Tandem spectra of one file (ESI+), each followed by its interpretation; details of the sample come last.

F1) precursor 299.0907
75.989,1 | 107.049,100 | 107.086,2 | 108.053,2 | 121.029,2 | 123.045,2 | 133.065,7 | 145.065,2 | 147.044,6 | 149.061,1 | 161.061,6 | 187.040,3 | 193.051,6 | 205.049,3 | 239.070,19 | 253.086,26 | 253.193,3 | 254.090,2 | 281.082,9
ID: C17H15O5+; most likely C17H14O5 as [M+H]+. No structure assigned. tR 210 s.
Assigned peaks: 107.049 = C7H7O+ | 133.065 = C9H9O+ | 147.044 = C9H7O2+ | 161.061 = C10H9O2+ | 239.070 = C15H11O3+ loss of C2H4O2 | 253.086 = C16H13O3+ loss of CH2O2 | 281.082 = C17H13O4+ loss of H2O
Chance of each structure for C17H14O5 [M+H]+: O=C1C=C(c2ccc(O)cc2O)C(Cc2ccc(O)cc2)O1 0.49 | O=C(O)C=C1c2ccc(O)cc2OC1Cc1ccc(O)cc1 0.04 | O=C1OC(Cc2ccc(O)cc2)C(c2ccc(O)cc2)=C1O 0.03 | not listed 0.44

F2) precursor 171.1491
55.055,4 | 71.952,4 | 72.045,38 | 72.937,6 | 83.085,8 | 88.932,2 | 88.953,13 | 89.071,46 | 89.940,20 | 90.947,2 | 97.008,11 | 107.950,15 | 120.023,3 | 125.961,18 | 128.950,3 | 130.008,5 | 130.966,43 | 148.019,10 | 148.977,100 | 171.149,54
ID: Tentative composition C9H19N2O+. Much of the strong signal is not assigned to this ion. tR 197 s.

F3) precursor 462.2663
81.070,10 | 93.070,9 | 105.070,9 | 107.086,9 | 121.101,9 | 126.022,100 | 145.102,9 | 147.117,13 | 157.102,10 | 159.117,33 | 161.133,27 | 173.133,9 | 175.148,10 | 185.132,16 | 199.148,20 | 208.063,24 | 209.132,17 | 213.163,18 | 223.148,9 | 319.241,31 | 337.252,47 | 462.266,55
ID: Tentative composition C26H40NO4S+. tR 221 s.
Assigned peaks: 81.070 = C6H9+ | 93.070 = C7H9+ | 105.070 = C8H9+ | 107.086 = C8H11+ | 121.101 = C9H13+ | 126.022 = C2H8NO3S+ | 145.102 = C11H13+ | 147.117 = C11H15+ | 157.102 = C12H13+ | 159.117 = C12H15+ | 161.133 = C12H17+ | 173.133 = C13H17+ | 175.148 = C13H19+ | 185.132 = C14H17+ | 199.148 = C15H19+ | 208.063 = C7H14NO4S+ | 209.132 = C16H17+ | 213.163 = C16H21+ | 223.148 = C17H19+ | 319.241 = C24H31+ | 337.252 = C24H33O+ | 462.266 = precursor

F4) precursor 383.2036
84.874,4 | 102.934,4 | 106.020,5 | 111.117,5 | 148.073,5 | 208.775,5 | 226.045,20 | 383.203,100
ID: Tentative composition C24H31O2S+. tR 207 s.
Assigned peaks: 111.117 = C8H15+ | 226.045 = C14H10OS+• | 383.203 = precursor
Chance of each structure for C24H30O2S [M+H]+: Sumarotene, CC(=Cc1ccc(S(C)(=O)=O)cc1)c1ccc2c(c1)C(C)(C)CCC2(C)C 0.46 | not listed 0.54

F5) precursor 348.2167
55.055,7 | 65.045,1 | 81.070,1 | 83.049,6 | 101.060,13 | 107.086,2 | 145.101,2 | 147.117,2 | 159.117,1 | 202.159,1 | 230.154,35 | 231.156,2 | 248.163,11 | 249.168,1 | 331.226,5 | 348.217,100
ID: Tentative composition C20H30NO4+. tR 210 s.
Assigned peaks: 55.055 = C4H7+ | 83.049 = C5H7O+ | 101.060 = C5H9O2+ | 107.086 = C8H11+ | 145.101 = C11H13+ | 147.117 = C11H15+ | 159.117 = C12H15+ | 230.154 = C15H20NO+ | 248.163 = C15H22NO2+ | 348.217 = precursor
Chance of each structure for C20H30NO4 [M]+: O=C(O)CCCCCCCC=Cc1cccc[n+]1CCCCC(=O)O (in silico) 0.13 | O=C(O)CCCCCCCC=Cc1ccc[n+](CCCCC(=O)O)c1 (in silico) 0.04 | not listed 0.83

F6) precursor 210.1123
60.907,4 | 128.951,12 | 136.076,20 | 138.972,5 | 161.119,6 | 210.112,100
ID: C11H16NO3+; most likely C11H15NO3 as [M+H]+. No structure assigned. tR 207 s.

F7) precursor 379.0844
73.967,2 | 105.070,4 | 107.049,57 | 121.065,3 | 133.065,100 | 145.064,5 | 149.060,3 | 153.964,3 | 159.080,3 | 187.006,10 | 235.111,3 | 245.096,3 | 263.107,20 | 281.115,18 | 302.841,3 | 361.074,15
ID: [M+H]+ of C18H18O7S; a weak lead is Enterolactone 3''-sulfate, O=C1OCC(Cc2cccc(OS(=O)(=O)O)c2)C1Cc1cccc(O)c1 or something close to it. tR 219 s.
Assigned peaks: 107.049 = C7H7O+ | 133.065 = C9H9O+ | 145.064 = C10H9O+ | 187.006 = C7H7O4S+ | 361.074 = C18H17O6S+ loss of H2O
Chance of each structure for C18H18O7S [M+H]+: Enterolactone 3'-sulfate, O=C1OCC(Cc2cccc(O)c2)C1Cc1cccc(OS(=O)(=O)O)c1 0.30 | Enterolactone 3''-sulfate, O=C1OCC(Cc2cccc(OS(=O)(=O)O)c2)C1Cc1cccc(O)c1 0.22 | not listed 0.48

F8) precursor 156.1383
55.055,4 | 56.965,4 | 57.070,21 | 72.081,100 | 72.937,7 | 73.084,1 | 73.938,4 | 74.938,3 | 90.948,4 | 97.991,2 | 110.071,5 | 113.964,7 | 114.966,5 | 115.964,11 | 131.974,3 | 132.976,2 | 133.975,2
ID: C9H18NO+; most likely C9H17NO as [M+H]+. No structure assigned. tR 201 s.
Assigned peaks: 57.070 = C4H9+ loss of C5H9NO | 72.081 = C4H10N+ loss of C5H8O

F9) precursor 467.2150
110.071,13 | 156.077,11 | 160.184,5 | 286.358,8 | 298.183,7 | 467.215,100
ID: Composition C24H32N2NaO6+; not identified further. This ion alone may not settle the call. tR 203 s.

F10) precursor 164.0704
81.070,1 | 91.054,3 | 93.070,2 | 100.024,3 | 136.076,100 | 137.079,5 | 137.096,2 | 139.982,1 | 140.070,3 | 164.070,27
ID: Composition C9H10NO2+; not identified further. This scan alone may not settle the call. tR 205 s.
Assigned peaks: 136.076 = C8H10NO+ loss of CO | 164.070 = precursor

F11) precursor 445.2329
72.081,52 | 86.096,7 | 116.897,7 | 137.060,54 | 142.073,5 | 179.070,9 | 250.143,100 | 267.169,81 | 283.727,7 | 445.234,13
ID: Tentatively JBIR-94, COc1cc(CCC(=O)NCCCCNC(=O)CCc2ccc(O)c(OC)c2)ccc1O (C24H32N2O6, [M+H]+). tR 203 s.
Assigned peaks: 72.081 = C4H10N+ | 86.096 = C5H12N+ | 137.060 = C8H9O2+ | 179.070 = C10H11O3+ | 250.143 = C14H20NO3+ | 267.169 = C14H23N2O3+ | 445.234 = precursor
Chance of each structure for C24H32N2O6 [M+H]+: JBIR-94, COc1cc(CCC(=O)NCCCCNC(=O)CCc2ccc(O)c(OC)c2)ccc1O 0.69 | not listed 0.31

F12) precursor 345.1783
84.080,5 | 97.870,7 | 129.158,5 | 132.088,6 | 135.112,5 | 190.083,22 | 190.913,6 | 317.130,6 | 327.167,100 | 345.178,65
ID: Tentative composition C17H26N2NaO4+. This ion alone may not settle the call. tR 205 s.
Assigned peaks: 84.080 = C5H10N+ | 190.083 = C9H13NNaO2+ | 327.167 = C17H24N2NaO3+ loss of H2O | 345.178 = precursor

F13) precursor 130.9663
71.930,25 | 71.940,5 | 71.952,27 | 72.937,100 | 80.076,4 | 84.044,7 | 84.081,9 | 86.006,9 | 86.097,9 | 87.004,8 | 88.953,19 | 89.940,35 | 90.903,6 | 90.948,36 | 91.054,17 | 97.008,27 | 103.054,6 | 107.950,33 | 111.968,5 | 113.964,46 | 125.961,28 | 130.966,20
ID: Reads as inorganic or metal-containing ion. tR 200 s.

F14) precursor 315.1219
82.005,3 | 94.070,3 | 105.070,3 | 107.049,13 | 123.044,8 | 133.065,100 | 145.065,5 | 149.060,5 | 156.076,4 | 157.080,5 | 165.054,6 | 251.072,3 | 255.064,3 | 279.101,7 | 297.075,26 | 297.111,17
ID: [M+H]+ of C18H18O5; a weak lead is 6-Hydroxyenterolactone, O=C1OCC(Cc2cccc(O)c2)C1Cc1cc(O)ccc1O or something close to it. Likely class: Furanoid lignans. tR 217 s.
Assigned peaks: 107.049 = C7H7O+ | 123.044 = C7H7O2+ | 133.065 = C9H9O+ | 145.065 = C10H9O+ | 149.060 = C9H9O2+ | 165.054 = C9H9O3+ | 279.101 = C18H15O3+ loss of 2 H2O | 297.111 = C18H17O4+ loss of H2O
Chance of each structure for C18H18O5 [M+H]+: 5-Hydroxyenterolactone, O=C1OCC(Cc2cccc(O)c2)C1Cc1cc(O)cc(O)c1 0.26 | 4'-Hydroxyenterolactone, O=C1OCC(Cc2ccc(O)c(O)c2)C1Cc1cccc(O)c1 0.10 | 4-Hydroxyenterolactone, O=C1OCC(Cc2cccc(O)c2)C1Cc1ccc(O)c(O)c1 0.08 | 6'-Hydroxyenterolactone, O=C1OCC(Cc2cc(O)ccc2O)C1Cc1cccc(O)c1 0.04 | 6-Hydroxyenterolactone, O=C1OCC(Cc2cccc(O)c2)C1Cc1cc(O)ccc1O 0.04 | not listed 0.48

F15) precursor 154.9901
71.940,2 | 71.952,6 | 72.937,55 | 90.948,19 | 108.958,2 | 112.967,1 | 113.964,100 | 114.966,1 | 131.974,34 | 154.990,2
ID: Reads as inorganic or metal-containing ion. tR 215 s.

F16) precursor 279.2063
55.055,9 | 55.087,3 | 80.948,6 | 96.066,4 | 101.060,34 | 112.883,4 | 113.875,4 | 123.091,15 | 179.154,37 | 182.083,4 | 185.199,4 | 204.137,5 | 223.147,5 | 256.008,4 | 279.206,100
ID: Composition C16H27N2O2+; not identified further. This scan alone may not settle the call. tR 199 s.
Assigned peaks: 55.055 = C4H7+ | 101.060 = C5H9O2+ | 123.091 = C7H11N2+ | 179.154 = C11H19N2+ | 279.206 = precursor

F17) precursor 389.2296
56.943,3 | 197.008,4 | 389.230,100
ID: Composition C21H34NaO5+; not identified further. This scan alone may not settle the call. tR 210 s.

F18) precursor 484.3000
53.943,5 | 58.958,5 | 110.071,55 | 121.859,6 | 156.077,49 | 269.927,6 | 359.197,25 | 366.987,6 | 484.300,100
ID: C24H42N3O7+; most likely C24H41N3O7 as [M+H]+. No structure assigned. Likely class: Carboxylic acids and derivatives. This scan alone may not settle the call. tR 218 s.
Assigned peaks: 110.071 = C5H8N3+ | 156.077 = C6H10N3O2+ | 484.300 = precursor

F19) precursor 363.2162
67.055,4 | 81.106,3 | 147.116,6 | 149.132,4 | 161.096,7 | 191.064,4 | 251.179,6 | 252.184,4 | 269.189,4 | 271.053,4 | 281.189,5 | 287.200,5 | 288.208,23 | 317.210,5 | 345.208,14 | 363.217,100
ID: C21H31O5+; most likely C21H30O5 as [M+H]+. No structure assigned. tR 192 s.
Assigned peaks: 67.055 = C5H7+ | 147.116 = C11H15+ | 149.132 = C11H17+ | 161.096 = C11H13O+ | 251.179 = C19H23+ | 281.189 = C20H25O+ loss of CH6O4 | 287.200 = C19H27O2+ loss of C2H4O3 | 288.208 = C19H28O2+• | 317.210 = C20H29O3+ loss of CH2O2 | 363.217 = precursor
Chance of each structure for C21H30O5 [M+H]+: CC12CCC3C(CCC4=CC(=O)CCC43COCC(=O)O)C1CCC2O 0.14 | CC12CCC(=O)C=C1CCC1C2C(O)CC2(C)C(C(O)C(=O)O)CCC12 0.10 | CC12CCC3C(CCC4=CC(=O)CC(OCC(=O)O)C43C)C1CCC2O 0.07 | CC12CCC(=O)C=C1CCC1C2CCC2(C)C1CCC2(O)C(=O)C(O)O (in silico) 0.06 | not listed 0.63

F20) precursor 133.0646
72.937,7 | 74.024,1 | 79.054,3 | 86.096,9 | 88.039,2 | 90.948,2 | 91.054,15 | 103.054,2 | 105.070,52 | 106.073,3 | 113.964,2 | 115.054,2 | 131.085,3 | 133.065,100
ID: Mass differences fit CO to 105.070, C2H2O to 91.054. Fragments with one fitting formula: 105.070 C8H9+, 91.054 C7H7+, 86.096 C5H12N+, 79.054 C6H7+. Possible markers: 91.054 (benzyl or tropylium), 86.096 (leucine or isoleucine immonium). No formula scored well. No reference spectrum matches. tR 197 s.

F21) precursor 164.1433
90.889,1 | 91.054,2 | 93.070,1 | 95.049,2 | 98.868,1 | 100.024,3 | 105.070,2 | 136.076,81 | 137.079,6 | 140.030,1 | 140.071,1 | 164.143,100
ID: Composition C11H18N+; not identified further. tR 200 s.

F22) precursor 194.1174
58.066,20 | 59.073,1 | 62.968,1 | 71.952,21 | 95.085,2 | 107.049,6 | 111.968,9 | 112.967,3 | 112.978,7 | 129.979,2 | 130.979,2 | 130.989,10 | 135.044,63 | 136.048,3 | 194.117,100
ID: C11H16NO2+; most likely C11H16NO2 as [M]+. No structure assigned. tR 202 s.
Assigned peaks: 58.066 = C3H8N+ | 107.049 = C7H7O+ loss of C4H9NO | 135.044 = C8H7O2+ loss of C3H9N | 194.117 = precursor
Chance of each structure for C11H16NO2 [M]+: (4-carboxyphenyl)methyl-trimethylazanium, C[N+](C)(C)Cc1ccc(C(=O)O)cc1 0.48 | (3-carboxyphenyl)methyl-trimethylazanium, C[N+](C)(C)Cc1cccc(C(=O)O)c1 0.03 | not listed 0.49

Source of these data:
Organism or sample type: Rattus
MS platform: Q Exactive
Preparation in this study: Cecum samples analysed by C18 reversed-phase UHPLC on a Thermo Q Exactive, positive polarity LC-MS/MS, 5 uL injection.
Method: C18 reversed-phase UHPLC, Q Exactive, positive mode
Material: cecum
Study: SEED - Rat Cecum
